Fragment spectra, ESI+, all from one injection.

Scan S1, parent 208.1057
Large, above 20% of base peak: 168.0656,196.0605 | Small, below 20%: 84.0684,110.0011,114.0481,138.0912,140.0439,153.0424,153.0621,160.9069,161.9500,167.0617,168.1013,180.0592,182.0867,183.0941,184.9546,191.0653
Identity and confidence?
Mass differences fit C5H8 to 140.0439. By mass alone: 140.0439 C5H6N3O2+. Retention time: 2.6 min.

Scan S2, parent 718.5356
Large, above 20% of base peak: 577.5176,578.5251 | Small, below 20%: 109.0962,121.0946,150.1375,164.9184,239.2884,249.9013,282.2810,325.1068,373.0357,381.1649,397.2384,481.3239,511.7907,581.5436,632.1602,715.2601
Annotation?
Tentative composition C39H77NO8P+. Retention time: 6.6 min.

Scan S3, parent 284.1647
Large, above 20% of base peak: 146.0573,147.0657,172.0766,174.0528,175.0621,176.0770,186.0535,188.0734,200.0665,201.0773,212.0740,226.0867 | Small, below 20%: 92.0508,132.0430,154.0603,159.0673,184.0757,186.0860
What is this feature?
The ion is C18H22NO2+. Some main peaks are unassigned, so the spectrum may be mixed. Retention time: 6.7 min.

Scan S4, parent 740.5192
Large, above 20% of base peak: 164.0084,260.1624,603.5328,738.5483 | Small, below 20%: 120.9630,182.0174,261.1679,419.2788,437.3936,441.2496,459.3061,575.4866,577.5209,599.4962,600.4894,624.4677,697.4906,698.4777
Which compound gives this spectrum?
Tentative composition C39H76NNaO8P+. Retention time: 10.9 min.
Annotated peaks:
  624.4677 = C34H68NNaO5P+
  603.5328 = C37H72NaO4+
  599.4962 = C37H68NaO4+
  577.5209 = C37H69O4+
  437.3936 = C26H54NaO3+
  182.0174 = C2H10NNaO5P+
  164.0084 = C2H8NNaO4P+

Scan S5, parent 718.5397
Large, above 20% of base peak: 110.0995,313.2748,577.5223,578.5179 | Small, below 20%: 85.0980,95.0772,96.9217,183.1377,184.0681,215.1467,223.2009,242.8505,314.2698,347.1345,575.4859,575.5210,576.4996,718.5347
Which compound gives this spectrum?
Tentative composition C39H77NO8P+. Retention time: 12.5 min.

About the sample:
Species: Pseudomonas aeruginosa
MS platform: maXis
Study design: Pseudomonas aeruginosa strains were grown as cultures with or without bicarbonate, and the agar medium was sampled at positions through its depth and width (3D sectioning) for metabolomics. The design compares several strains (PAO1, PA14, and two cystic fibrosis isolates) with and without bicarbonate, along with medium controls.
Run details: treatment: no bicarbonate (control); strain: PA14
Project: Bicarbonate and Pseudomonas 3D
